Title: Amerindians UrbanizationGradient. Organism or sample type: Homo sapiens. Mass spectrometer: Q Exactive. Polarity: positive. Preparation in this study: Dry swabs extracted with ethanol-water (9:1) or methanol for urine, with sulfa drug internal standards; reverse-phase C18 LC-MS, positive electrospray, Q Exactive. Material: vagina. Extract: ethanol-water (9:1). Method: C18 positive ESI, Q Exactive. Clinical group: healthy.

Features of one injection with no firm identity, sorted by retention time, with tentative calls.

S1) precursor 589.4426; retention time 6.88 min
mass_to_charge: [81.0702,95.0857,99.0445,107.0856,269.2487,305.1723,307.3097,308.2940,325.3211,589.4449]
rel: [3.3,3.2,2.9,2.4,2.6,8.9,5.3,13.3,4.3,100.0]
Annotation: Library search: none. Formula candidates: C31H61N2O8+, score 0.52. If C31H61N2O8+: fragment formulas: 325.3211 C20H41N2O+, 308.2940 C20H38NO+, 307.3097 C20H39N2+, 305.1723 C13H25N2O6+, 269.2487 C17H33O2+, 107.0856 C8H11+, 99.0445 C5H7O2+, 95.0857 C7H11+, 81.0702 C6H9+.

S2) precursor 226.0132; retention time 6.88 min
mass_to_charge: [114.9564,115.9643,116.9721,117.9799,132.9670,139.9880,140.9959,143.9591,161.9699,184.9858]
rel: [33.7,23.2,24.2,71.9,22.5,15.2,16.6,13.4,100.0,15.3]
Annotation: Likely inorganic or metal-containing ion. Confidence 0.80.

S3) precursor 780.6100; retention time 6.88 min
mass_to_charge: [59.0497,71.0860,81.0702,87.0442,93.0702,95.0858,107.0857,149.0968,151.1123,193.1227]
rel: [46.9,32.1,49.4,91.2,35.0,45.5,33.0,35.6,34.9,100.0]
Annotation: Tentative composition C42H87NO9P+. This ion alone may not settle the call. Confidence 0.51.
Assigned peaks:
  193.1227 C12H17O2+
  151.1123 C10H15O+
  149.0968 C10H13O+
  107.0857 C8H11+
  95.0858 C7H11+
  93.0702 C7H9+
  87.0442 C4H7O2+
  81.0702 C6H9+
  71.0860 C5H11+
  59.0497 C3H7O+
